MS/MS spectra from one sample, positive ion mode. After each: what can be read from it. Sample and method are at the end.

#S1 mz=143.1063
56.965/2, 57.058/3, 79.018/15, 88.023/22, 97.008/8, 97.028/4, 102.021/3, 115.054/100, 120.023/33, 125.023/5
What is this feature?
The ion is C8H15O2+. Some main peaks are unassigned, so the spectrum may be mixed. Observed at 10.7 min.

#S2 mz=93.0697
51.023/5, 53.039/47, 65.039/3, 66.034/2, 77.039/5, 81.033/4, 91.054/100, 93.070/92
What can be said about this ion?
The ion is C7H9+. Observed at 11.3 min.

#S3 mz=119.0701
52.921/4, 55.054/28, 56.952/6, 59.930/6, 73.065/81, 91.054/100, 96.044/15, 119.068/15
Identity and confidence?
Ion C5H11O3+, likely [M+H]+ of C5H10O3; structure open. Observed at 12.2 min.

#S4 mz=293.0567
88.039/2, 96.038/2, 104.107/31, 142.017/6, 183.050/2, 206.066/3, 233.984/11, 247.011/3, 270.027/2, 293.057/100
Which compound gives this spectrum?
Precursor loses C3H9N to 233.984. Small ions: 88.039 C3H6NO2+. No confident formula. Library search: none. Observed at 10.1 min.

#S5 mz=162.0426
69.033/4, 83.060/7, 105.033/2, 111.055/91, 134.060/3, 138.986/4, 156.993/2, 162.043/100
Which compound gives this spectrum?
Small ions: 111.055 C5H7N2O+, 83.060 C4H7N2+. Candidate ion formulas, none certain: C5H9ClN3O+ 0.16. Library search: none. Observed at 9.6 min.

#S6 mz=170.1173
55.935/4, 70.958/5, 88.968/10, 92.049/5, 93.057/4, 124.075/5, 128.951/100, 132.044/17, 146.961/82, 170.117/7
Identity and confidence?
Tentative composition C9H16NO2+. This ion alone may not settle the call. Some main peaks are unassigned, so the spectrum may be mixed. Observed at 12.1 min.

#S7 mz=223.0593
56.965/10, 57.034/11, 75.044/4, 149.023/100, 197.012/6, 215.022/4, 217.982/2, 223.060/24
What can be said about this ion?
Tentative composition C11H11O5+. Observed at 9.3 min.
Annotated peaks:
57.034 C3H5O+
149.023 C8H5O3+ (loss of C3H6O2)
223.060 C11H11O5+ (precursor)

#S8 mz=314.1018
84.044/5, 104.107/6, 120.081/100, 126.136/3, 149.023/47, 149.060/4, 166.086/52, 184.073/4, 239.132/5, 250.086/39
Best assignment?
Likely 2-[(1-carboxy-2-phenylethyl)carbamoyl]benzoic acid, O=C(O)c1ccccc1C(=O)NC(Cc1ccccc1)C(=O)O (C17H15NO5, [M+H]+). Likely class: Carboxylic acids and derivatives. Observed at 11.6 min.
Possible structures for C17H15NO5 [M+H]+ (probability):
2-[(1-carboxy-2-phenylethyl)carbamoyl]benzoic acid, O=C(O)c1ccccc1C(=O)NC(Cc1ccccc1)C(=O)O 0.75
other 0.25
Annotated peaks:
84.044 C4H6NO+
120.081 C8H10N+ phenylalanine immonium
149.023 C8H5O3+ (piece *C(=O)c1ccccc1C(=O)O)
166.086 C9H12NO2+ (piece *NC(Cc1ccccc1)C(=O)O)
250.086 C16H12NO2+ (loss of CH2O2 + H2O)

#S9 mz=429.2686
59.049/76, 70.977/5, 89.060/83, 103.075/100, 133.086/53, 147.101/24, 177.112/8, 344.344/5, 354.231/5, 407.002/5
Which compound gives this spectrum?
Likely nonaethylene glycol monomethyl ether, COCCOCCOCCOCCOCCOCCOCCOCCOCCO (C19H40O10, [M+H]+). Likely class: Organooxygen compounds. Observed at 10.1 min.
Possible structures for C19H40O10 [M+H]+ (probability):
nonaethylene glycol monomethyl ether, COCCOCCOCCOCCOCCOCCOCCOCCOCCO 0.71
other 0.29
Annotated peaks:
59.049 C3H7O+
89.060 C4H9O2+
103.075 C5H11O2+ (piece *CCOCCOC)
133.086 C6H13O3+
147.101 C7H15O3+ (piece *CCOCCOCCOC)
177.112 C8H17O4+

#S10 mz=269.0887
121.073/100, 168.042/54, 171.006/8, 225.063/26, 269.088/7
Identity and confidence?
Ion C13H14N2NaO3+, likely [M+Na]+ of C13H14N2O3; structure open. Observed at 9.9 min.
Annotated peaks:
121.073 C5H10N2Na+
168.042 C9H7NNaO+
225.063 C11H10N2NaO2+ (loss of C2H4O)
269.088 C13H14N2NaO3+ (precursor)

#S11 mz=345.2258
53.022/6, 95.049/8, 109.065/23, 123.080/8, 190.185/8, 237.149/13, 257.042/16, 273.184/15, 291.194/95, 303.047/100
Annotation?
Tentative composition C18H33O6+. Observed at 11.0 min.
Possible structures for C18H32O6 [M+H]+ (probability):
delta14-9-PhytoF, CCC(O)C=CC(O)C1CC(O)C(CCCCCCCC(=O)O)O1 0.16
FA 18:2+4O, CCC(O)C1CC(O)C(C=CC(O)CCCCCCCC(=O)O)O1 0.09
delta14-10-PhytoF, CCC(O)C=CC1OC(C(O)CCCCCCCC(=O)O)CC1O 0.05
other 0.70
Annotated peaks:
95.049 C6H7O+
109.065 C7H9O+
123.080 C8H11O+
273.184 C18H25O2+ (loss of H8O4)
291.194 C18H27O3+ (loss of 3 H2O)

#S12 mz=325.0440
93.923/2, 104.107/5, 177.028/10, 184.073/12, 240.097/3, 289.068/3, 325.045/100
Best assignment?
Precursor loses HCl to 289.068. Small ions: 104.107 C5H14NO+. No confident formula. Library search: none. Observed at 11.2 min.

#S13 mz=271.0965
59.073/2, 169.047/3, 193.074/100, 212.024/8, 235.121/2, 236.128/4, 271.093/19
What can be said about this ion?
Candidate ion formulas, none certain: C14H17ClN2Na+ 0.09. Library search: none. Observed at 10.7 min.

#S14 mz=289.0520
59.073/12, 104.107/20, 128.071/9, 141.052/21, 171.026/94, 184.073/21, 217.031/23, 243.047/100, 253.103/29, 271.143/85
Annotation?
Precursor loses CH2O2 to 243.047. No confident formula. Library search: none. Observed at 11.8 min.

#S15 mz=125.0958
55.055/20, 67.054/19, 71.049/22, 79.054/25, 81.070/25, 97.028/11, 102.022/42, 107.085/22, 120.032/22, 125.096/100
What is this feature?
The ion is C8H13O+. Observed at 9.7 min.
Annotated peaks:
55.055 C4H7+ (loss of C4H6O)
67.054 C5H7+ (loss of C3H6O)
71.049 C4H7O+ (loss of C4H6)
79.054 C6H7+ (loss of C2H6O)
81.070 C6H9+ (loss of C2H4O)
107.085 C8H11+ (loss of H2O)
125.096 C8H13O+ (precursor)

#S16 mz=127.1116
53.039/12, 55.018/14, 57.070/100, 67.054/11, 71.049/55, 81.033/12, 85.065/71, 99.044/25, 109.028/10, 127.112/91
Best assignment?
Ion C8H15O+, likely [M+H]+ of C8H14O; structure open. Observed at 12.4 min.
Possible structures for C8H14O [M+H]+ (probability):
Oct-1-en-3-one, C=CC(=O)CCCCC 0.27
3-ethenylhex-1-en-3-ol, C=CC(O)(C=C)CCC 0.05
octa-1,5-dien-4-ol, C=CCC(O)C=CCC 0.04
4-methylhepta-1,6-dien-4-ol, C=CCC(C)(O)CC=C 0.04
other 0.60
Annotated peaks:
53.039 C4H5+ (loss of C4H10O)
55.018 C3H3O+ (loss of C5H12)
57.070 C4H9+ (loss of C4H6O)
67.054 C5H7+ (loss of C3H8O)
71.049 C4H7O+ (loss of C4H8)
85.065 C5H9O+ (loss of C3H6)
127.112 C8H15O+ (precursor)

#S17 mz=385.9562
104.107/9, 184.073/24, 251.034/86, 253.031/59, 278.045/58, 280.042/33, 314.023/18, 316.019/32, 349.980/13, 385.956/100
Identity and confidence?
Precursor loses HCl to 349.980. Small ions: 104.107 C5H14NO+. No confident formula. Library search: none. Observed at 10.5 min.

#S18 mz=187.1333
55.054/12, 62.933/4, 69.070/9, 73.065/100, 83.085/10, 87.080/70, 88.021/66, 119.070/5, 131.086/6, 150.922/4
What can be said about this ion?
Small ions: 119.070 C5H11O3+, 87.080 C5H11O+, 83.085 C6H11+, 73.065 C4H9O+, 69.070 C5H9+, 55.054 C4H7+. No confident formula. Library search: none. Observed at 11.1 min.

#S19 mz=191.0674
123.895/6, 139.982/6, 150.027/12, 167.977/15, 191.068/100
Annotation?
Tentative composition C9H12NaO3+. This ion alone may not settle the call. Observed at 9.7 min.

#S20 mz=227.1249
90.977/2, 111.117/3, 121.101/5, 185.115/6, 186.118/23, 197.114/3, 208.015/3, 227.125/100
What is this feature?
Precursor loses CH2O to 197.114, C2H2O to 185.115. Small ions: 111.117 C8H15+. No confident formula. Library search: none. Observed at 11.3 min.

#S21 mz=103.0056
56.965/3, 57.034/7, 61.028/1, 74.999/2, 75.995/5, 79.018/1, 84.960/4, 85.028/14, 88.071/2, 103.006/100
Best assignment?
Precursor loses HCN to 75.995, C2H6O to 56.965. No confident formula. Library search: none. Observed at 9.7 min.

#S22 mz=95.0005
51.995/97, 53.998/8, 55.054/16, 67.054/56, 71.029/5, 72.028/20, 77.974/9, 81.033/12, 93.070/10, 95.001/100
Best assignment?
[M+H]+ of CH3ClN2O; a weak lead is chlorourea, NC(=O)NCl or something close to it. Observed at 9.9 min.

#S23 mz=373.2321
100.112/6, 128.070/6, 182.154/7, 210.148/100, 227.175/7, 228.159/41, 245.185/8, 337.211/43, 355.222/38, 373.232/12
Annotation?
Tentatively O=C(O)CCCCC(=O)NCCCCCCNC(=O)CCCCC(=O)O (C18H32N2O6, [M+H]+). Observed at 9.8 min.
Possible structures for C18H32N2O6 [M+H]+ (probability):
O=C(O)CCCCC(=O)NCCCCCCNC(=O)CCCCC(=O)O 0.68
CC1(C)OC(=O)N(CCCCCCN2C(=O)OC(C)(C)C2(C)O)C1(C)O 0.04
other 0.28
Annotated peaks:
100.112 C6H14N+
128.070 C6H10NO2+
182.154 C11H20NO+
210.148 C12H20NO2+
227.175 C12H23N2O2+
228.159 C12H22NO3+
245.185 C12H25N2O3+
337.211 C18H29N2O4+ (loss of 2 H2O)
355.222 C18H31N2O5+ (loss of H2O)
373.232 C18H33N2O6+ (precursor)

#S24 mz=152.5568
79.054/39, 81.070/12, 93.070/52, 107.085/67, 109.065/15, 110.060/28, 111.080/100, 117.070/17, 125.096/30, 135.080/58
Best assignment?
No confident formula. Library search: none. Observed at 11.1 min.

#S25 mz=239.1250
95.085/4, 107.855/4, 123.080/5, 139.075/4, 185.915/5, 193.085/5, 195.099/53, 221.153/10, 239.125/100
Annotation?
Tentative composition C11H20NaO4+. Observed at 11.5 min.
Annotated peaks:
95.085 C7H11+
123.080 C8H11O+
139.075 C8H11O2+
195.099 C9H16NaO3+ (loss of C2H4O)
239.125 C11H20NaO4+ (precursor)

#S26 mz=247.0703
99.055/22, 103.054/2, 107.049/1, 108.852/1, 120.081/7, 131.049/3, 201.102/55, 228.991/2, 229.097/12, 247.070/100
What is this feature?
Small ions: 120.081 C8H10N+, 99.055 C4H7N2O+. No confident formula. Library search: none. Observed at 11.0 min.

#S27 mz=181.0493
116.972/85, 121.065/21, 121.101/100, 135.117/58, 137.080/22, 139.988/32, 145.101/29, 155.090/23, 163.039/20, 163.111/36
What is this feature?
Tentative composition C9H9O4+. Observed at 11.0 min.

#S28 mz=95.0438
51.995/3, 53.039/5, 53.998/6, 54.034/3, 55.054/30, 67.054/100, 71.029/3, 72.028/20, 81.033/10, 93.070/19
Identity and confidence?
No confident formula. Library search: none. Observed at 10.3 min.

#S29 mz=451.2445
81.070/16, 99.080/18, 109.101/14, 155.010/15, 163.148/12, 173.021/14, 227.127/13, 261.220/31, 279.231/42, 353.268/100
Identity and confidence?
Likely the lipid LPA 18:2;O (C21H39O8P, [M+H]+). Observed at 12.2 min.
Annotated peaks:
81.070 C6H9+
99.080 C6H11O+
109.101 C8H13+
155.010 C3H8O5P+
163.148 C12H19+
173.021 C3H10O6P+
227.127 C12H19O4+
261.220 C18H29O+
279.231 C18H31O2+
353.268 C21H37O4+ (loss of H3PO4)

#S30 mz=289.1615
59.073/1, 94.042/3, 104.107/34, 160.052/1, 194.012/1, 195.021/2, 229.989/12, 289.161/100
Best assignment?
The ion is C12H26NaO6+. This ion alone may not settle the call. Observed at 10.1 min.

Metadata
Species: Homo sapiens
Method: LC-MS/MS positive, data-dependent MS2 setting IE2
Material: serum (reference material SRM 909c)
Study: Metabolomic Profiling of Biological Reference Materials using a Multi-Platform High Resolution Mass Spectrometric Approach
